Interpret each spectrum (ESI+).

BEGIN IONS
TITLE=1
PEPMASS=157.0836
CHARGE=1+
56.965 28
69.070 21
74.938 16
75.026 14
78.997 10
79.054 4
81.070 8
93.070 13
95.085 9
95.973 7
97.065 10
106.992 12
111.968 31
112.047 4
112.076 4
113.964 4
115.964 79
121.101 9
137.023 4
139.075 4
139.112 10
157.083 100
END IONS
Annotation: Best ion formula, uncertain: C6H14NaO3+. Another ion of the same compound would help confirm this. Much of the strong signal is not assigned to this ion. It comes off at 4.3 min.

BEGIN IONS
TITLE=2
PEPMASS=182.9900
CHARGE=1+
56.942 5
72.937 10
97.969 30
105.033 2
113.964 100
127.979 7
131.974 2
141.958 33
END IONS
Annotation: Reads as inorganic or metal-containing ion. (p = 0.80). It comes off at 4.4 min.

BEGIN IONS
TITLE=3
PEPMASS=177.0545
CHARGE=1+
55.935 3
70.958 2
72.937 3
75.026 12
92.052 3
96.961 13
97.969 4
107.950 3
113.964 14
114.971 4
117.935 6
118.032 16
120.081 5
128.951 14
135.945 5
136.042 3
141.935 3
141.958 7
149.023 100 C8H5O3+ (C2H4 lost)
150.027 7
159.081 2
159.946 7
END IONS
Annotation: [M+H-H2O]+ of C10H10O4; probably Monoethyl phthalate, CCOC(=O)c1ccccc1C(=O)O or a near isomer. (p = 0.77). It comes off at 4.4 min.
Possible structures for C10H10O4 [M+H-H2O]+ (probability): Monoethyl phthalate, CCOC(=O)c1ccccc1C(=O)O (0.26) | none of these (0.74)

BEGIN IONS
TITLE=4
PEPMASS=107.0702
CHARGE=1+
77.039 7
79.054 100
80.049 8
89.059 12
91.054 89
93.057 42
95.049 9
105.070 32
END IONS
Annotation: The ion is C4H11O3+. Much of the strong signal is not assigned to this ion. It comes off at 4.4 min.

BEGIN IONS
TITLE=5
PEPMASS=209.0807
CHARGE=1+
57.070 5 C4H9+
59.049 56 C3H7O+
73.065 15 C4H9O+
73.096 3
74.060 4
74.096 6
81.070 3
84.960 100
91.054 3
93.070 5 C7H9+
95.085 3
101.060 18 C5H9O2+
121.065 27 C8H9O+ (C3H4O3 lost)
121.102 3
125.986 17
129.019 3
131.049 3
139.002 3
149.060 21 C9H9O2+ (C2H4O2 lost)
177.054 38 C10H9O3+ (CH4O lost)
191.071 4
209.080 4 C11H13O4+ precursor
END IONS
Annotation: The ion is C11H13O4+. (p = 1.00). It comes off at 4.4 min.
Possible structures for C11H12O4 [M+H]+ (probability): Sinapaldehyde, COc1cc(C=CC=O)cc(OC)c1O (0.19) | Methyl ferulate, COC(=O)C=Cc1ccc(O)c(OC)c1 (0.06) | none of these (0.75)

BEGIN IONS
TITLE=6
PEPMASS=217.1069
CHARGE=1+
55.054 5 C4H7+
69.070 24 C5H9+
83.049 21 C5H7O+
83.085 4
89.060 8 C4H9O2+
101.060 11 C5H9O2+
111.044 52 C6H7O2+
111.117 15 C8H15+
127.075 2
129.054 4
129.070 5
137.059 6 C8H9O2+ (C2H8O3 lost)
144.081 72
145.084 4
155.070 100 C8H11O3+ (C2H6O2 lost)
156.073 4
158.974 3
173.081 85 C8H13O4+ (C2H4O lost)
174.084 4
176.984 4
199.096 9 C10H15O4+ (H2O lost)
217.107 59 C10H17O5+ precursor
END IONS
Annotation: [M+H]+ of C10H16O5; best candidate, uncertain: Lactone G (AA-DEG), O=C1CCCCC(=O)OCCOCCO1. (p = 0.60). It comes off at 4.4 min.
Possible structures for C10H16O5 [M+H]+ (probability): Lactone G (AA-DEG), O=C1CCCCC(=O)OCCOCCO1 (0.60) | none of these (0.40)

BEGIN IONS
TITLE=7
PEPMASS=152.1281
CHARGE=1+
59.049 3
73.065 100 C4H9O+ (C2H9NO2 lost)
74.068 4
89.060 57 C4H9O2+ (C2H9NO lost)
90.063 3
93.070 3
95.049 2
107.085 3
109.065 2
111.043 2
111.968 4
117.091 19 C6H13O2+ (H2O + NH3 lost)
125.060 3
135.101 43 C6H15O3+ (NH3 lost)
136.105 3
END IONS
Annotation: [M+NH4]+ of C6H14O3; best candidate, uncertain: 2-(2-Ethoxyethoxy)ethanol, CCOCCOCCO. (p = 0.50). It comes off at 4.4 min.
Possible structures for C6H14O3 [M+NH4]+ (probability): 2-(2-Ethoxyethoxy)ethanol, CCOCCOCCO (0.50) | none of these (0.50)

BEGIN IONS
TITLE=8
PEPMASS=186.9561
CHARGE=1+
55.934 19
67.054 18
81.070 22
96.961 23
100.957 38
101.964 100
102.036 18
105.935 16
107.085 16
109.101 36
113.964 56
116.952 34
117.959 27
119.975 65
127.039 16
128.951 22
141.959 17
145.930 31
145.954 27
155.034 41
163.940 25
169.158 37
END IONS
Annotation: Reads as inorganic or metal-containing ion. (p = 0.80). It comes off at 4.4 min.

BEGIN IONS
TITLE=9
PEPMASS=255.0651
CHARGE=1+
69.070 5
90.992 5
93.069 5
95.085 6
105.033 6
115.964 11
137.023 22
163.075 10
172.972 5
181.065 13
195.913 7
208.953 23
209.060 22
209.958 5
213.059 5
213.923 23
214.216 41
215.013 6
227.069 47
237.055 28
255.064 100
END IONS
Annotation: The ion is C15H11O4+. It comes off at 4.4 min.

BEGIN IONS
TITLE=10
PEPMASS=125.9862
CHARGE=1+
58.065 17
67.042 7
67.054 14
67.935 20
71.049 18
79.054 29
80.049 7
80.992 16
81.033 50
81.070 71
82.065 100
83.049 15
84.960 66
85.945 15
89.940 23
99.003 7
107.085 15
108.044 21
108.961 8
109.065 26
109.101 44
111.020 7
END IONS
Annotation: No confident match or formula. It comes off at 4.4 min.

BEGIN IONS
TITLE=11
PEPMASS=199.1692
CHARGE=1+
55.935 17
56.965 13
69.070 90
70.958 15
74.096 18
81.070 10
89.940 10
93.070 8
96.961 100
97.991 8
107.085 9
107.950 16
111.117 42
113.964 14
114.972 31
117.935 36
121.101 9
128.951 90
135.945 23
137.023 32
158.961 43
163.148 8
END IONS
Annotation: Likely formula C12H22O2 ([M+H]+, ion C12H23O2+). Much of the strong signal is not assigned to this ion. It comes off at 4.4 min.

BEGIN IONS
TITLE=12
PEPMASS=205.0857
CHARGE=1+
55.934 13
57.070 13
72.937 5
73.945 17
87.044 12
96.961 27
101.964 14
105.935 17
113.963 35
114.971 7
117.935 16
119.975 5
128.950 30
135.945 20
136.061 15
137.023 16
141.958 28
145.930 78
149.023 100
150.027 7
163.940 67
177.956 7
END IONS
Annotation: Best ion formula, uncertain: C12H13O3+. Much of the strong signal is not assigned to this ion. It comes off at 4.4 min.

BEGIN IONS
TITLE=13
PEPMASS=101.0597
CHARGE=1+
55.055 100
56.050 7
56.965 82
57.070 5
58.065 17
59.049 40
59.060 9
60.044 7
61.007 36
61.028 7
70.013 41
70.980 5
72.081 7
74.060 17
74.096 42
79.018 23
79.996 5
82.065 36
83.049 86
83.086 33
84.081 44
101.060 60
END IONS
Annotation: Mass differences fit H2O to 83.049, C2H2O to 59.049, CH2O2 to 55.055. Low-mass fragments fit 83.049 C5H7O+, 61.028 C2H5O2+, 60.044 C2H6NO+, 59.060 C2H7N2+, 59.049 C3H7O+, 57.070 C4H9+, 56.050 C3H6N+, 55.055 C4H7+. It comes off at 4.4 min.

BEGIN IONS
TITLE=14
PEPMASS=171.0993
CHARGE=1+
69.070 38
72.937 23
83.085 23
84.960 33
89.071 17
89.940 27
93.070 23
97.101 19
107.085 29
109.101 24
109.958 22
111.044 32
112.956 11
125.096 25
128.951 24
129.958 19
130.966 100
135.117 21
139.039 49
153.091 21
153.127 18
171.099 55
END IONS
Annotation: Low-mass fragments fit 111.044 C6H7O2+. It comes off at 4.4 min.

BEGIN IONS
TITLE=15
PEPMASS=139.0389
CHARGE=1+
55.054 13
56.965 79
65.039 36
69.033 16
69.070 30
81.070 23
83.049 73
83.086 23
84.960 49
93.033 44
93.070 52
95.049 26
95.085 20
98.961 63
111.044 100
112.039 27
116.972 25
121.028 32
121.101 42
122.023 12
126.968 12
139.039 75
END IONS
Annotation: The ion is C7H7O3+. It comes off at 4.4 min.

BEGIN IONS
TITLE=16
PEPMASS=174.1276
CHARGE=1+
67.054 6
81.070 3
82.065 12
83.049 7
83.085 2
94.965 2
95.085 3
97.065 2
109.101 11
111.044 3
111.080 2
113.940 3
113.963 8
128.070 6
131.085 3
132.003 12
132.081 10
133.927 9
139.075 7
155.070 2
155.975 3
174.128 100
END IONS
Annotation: Best ion formula, uncertain: C12H16N+. A better scan would help confirm this. It comes off at 4.4 min.

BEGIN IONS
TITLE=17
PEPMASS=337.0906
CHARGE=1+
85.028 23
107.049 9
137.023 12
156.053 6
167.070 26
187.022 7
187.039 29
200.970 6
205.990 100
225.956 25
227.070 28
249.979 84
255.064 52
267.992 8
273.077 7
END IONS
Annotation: Low-mass fragments fit 107.049 C7H7O+, 85.028 C4H5O2+. It comes off at 4.4 min.

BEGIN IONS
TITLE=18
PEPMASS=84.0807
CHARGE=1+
51.043 6
56.050 13 C3H6N+ (C2H4 lost)
67.054 9 C5H7+ (NH3 lost)
67.099 8
71.975 7
84.081 100 C5H10N+ precursor
END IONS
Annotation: Likely formula C5H9N ([M+H]+, ion C5H10N+). (p = 0.86). It comes off at 4.5 min.
Possible structures for C5H9N [M+H]+ (probability): 2-Methylbutyronitrile, CCC(C)C#N (0.17) | 2-methyl-3-methylideneazetidine, C=C1CNC1C (0.04) | 2-ethylidenecyclopropan-1-amine, CC=C1CC1N (0.03) | none of these (0.76)

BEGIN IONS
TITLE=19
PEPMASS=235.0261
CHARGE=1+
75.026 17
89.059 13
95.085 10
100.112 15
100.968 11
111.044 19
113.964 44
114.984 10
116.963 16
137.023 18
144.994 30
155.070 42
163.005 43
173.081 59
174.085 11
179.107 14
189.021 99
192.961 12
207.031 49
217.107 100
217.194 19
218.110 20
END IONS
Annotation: Mass differences fit CO to 207.031, CH2O2 to 189.021, SO3 to 155.070. Low-mass fragments fit 155.070 C8H11O3+, 111.044 C6H7O2+, 95.085 C7H11+, 89.059 C4H9O2+. It comes off at 4.5 min.

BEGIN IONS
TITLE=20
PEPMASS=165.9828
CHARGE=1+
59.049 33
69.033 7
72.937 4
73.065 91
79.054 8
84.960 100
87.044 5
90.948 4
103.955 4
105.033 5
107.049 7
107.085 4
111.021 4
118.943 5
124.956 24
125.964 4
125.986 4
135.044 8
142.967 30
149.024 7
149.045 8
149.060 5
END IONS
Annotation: Reads as inorganic or metal-containing ion. (p = 0.80). It comes off at 4.5 min.

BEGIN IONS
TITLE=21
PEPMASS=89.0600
56.965 6
61.029 100 C2H5O2+ (C2H4 lost)
70.065 9
72.044 20
72.081 10
75.009 3
89.059 8 C4H9O2+ precursor
END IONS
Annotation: Tentatively Ethyl acetate, CCOC(C)=O or a related isomer (C4H8O2, [M+H]+). (p = 0.51). It comes off at 4.5 min.
Possible structures for C4H8O2 [M+H]+ (probability): Ethyl acetate, CCOC(C)=O (0.42) | none of these (0.58)

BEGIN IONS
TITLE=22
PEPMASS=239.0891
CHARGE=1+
59.049 35 C3H7O+
74.927 3
83.939 3
89.060 4
89.930 3
91.054 8 C7H7+
95.085 6 C7H11+
105.033 100 C7H5O+
105.070 3
106.037 4
119.085 5 C9H11+
133.086 5 C6H13O3+
149.024 5
149.059 3
162.969 6
163.075 74 C10H11O2+ (H5NaO3 lost)
164.079 5
169.214 3
193.016 5
239.090 22 C10H16NaO5+ precursor
END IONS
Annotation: [M+Na]+ of C10H16O5; best candidate, uncertain: Lactone G (AA-DEG), O=C1CCCCC(=O)OCCOCCO1. Another ion of the same compound would help confirm this. (p = 0.55). It comes off at 4.5 min.

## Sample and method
Organisms in the study include: Bacteria, Fungi
Mass spectrometer: Q Exactive Plus
Study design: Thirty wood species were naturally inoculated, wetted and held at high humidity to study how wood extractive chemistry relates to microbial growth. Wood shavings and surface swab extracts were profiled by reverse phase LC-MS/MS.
Extract: 50% methanol soak
Material: wood shavings extract
Method: reverse phase LC-MS/MS, Q Exactive Plus
Data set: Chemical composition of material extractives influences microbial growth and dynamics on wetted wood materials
Keywords: metabolomics, built environment, wood
